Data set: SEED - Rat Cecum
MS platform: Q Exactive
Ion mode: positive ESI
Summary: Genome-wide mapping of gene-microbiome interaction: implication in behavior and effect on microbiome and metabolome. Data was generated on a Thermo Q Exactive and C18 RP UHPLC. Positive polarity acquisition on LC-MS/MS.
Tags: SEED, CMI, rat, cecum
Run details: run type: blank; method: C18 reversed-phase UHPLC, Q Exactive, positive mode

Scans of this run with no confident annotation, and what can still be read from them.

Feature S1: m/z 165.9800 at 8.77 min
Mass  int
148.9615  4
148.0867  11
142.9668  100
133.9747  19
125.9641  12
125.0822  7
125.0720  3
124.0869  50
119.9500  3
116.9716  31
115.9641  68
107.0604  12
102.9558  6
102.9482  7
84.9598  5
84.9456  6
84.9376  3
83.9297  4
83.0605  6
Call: Likely inorganic or metal-containing ion.

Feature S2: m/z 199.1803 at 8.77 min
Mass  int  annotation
199.1805  32  C11H23N2O+ (precursor)
158.1531  4
156.0078  4
135.9702  5
117.9597  19
115.9643  6
101.9755  4
100.0760  27  C5H10NO+ (loss of C6H13N)
91.0543  5  C7H7+
90.9767  27
74.0966  100  C4H12N+
64.9777  5
Call: Best ion formula, uncertain: C11H23N2O+.
Chance of each structure for C11H22N2O [M+H]+: 3-cyclohexyl-1,1-diethylurea, CCN(CC)C(=O)NC1CCCCC1: 49%; something else: 51%

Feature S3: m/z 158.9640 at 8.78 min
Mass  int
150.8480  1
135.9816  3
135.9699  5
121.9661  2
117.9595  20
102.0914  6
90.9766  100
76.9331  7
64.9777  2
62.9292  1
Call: Likely inorganic or metal-containing ion.

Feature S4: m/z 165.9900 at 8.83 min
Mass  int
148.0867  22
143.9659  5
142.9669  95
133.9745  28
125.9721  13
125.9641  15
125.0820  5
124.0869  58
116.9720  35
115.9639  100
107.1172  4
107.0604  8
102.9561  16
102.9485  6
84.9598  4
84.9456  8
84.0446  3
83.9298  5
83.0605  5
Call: Likely inorganic or metal-containing ion. This scan alone may not settle the call.

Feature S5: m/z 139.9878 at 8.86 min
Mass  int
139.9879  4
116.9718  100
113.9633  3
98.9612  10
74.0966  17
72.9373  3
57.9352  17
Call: Likely inorganic or metal-containing ion. This scan alone may not settle the call.

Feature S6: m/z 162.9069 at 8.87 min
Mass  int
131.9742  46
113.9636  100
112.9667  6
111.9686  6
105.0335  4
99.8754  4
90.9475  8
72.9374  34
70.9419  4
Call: Likely inorganic or metal-containing ion.

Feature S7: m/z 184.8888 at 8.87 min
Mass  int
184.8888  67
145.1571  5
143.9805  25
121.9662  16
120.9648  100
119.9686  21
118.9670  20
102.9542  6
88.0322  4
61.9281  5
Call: Likely inorganic or metal-containing ion.

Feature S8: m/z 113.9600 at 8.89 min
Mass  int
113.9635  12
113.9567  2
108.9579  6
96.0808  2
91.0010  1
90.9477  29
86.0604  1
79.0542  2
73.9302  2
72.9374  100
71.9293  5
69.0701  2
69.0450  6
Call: Likely inorganic or metal-containing ion.

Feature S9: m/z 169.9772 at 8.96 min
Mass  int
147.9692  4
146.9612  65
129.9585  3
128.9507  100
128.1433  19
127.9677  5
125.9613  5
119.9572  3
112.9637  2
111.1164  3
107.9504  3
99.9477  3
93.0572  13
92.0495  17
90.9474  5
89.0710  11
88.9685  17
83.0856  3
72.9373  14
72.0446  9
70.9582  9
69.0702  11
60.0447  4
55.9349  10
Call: Likely inorganic or metal-containing ion.

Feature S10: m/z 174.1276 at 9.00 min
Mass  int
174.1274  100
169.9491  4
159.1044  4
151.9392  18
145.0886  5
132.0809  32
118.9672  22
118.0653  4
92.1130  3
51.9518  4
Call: Ion C12H16N+, likely [M+H]+ of C12H15N; structure open.

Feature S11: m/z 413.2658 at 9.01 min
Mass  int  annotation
413.2674  100  C24H38NaO4+ (precursor)
301.1411  13  C16H22NaO4+
273.8666  7
193.8451  6
189.0157  13  C8H6NaO4+
105.9463  5
90.9770  6
Call: [M+Na]+ of C24H38O4; a weak lead is Dioctyl Phthalate, CCCCCCCCOC(=O)c1ccccc1C(=O)OCCCCCCCC or something close to it.
Chance of each structure for C24H38O4 [M+Na]+: Dioctyl Phthalate, CCCCCCCCOC(=O)c1ccccc1C(=O)OCCCCCCCC: 59%; Diisooctyl phthalate, CC(C)CCCCCOC(=O)c1ccccc1C(=O)OCCCCCC(C)C: 6%; something else: 35%

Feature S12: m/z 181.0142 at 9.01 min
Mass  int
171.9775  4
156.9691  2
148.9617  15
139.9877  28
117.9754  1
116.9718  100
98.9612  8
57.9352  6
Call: Likely inorganic or metal-containing ion.

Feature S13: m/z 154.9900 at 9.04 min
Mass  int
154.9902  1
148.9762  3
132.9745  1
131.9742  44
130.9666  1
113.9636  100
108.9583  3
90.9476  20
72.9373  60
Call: Likely inorganic or metal-containing ion.

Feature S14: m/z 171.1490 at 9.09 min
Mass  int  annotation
171.1491  100  C9H19N2O+ (precursor)
148.9772  21
148.9609  3
147.9693  7
139.9879  6
130.9663  4
128.1431  14  C8H18N+ (loss of HNCO)
116.9716  35
92.0494  5  C6H6N+ (loss of C3H13NO)
90.9475  5
89.0710  89  C3H9N2O+ (loss of C6H10)
88.9321  4
87.0442  4
83.0856  17  C6H11+ (loss of C3H8N2O)
72.9373  16
72.0446  69  C3H6NO+ (loss of C6H13N)
69.0699  4  C5H9+
55.0546  6  C4H7+
50.0600  2
Call: Tentatively 3-Cyclohexyl-1,1-dimethylurea, CN(C)C(=O)NC1CCCCC1 (C9H18N2O, [M+H]+).
Chance of each structure for C9H18N2O [M+H]+: 3-Cyclohexyl-1,1-dimethylurea, CN(C)C(=O)NC1CCCCC1: 58%; something else: 42%

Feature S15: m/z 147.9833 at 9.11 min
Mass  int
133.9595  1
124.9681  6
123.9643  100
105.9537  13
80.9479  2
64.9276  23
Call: Likely inorganic or metal-containing ion.

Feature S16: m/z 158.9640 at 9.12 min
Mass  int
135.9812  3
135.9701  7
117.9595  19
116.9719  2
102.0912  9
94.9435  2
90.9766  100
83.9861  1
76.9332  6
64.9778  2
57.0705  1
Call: Likely inorganic or metal-containing ion.

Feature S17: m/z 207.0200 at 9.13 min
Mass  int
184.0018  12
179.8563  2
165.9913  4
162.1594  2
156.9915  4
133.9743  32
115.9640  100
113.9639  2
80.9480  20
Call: Likely inorganic or metal-containing ion.

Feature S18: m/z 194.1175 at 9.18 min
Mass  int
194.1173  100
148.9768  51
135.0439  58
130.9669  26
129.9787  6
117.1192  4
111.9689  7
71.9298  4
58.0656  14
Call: Ion C11H16NO2+, likely [M]+ of C11H16NO2; structure open.

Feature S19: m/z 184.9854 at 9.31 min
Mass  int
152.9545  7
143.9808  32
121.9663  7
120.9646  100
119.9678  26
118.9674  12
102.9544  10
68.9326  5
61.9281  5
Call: Likely inorganic or metal-containing ion.
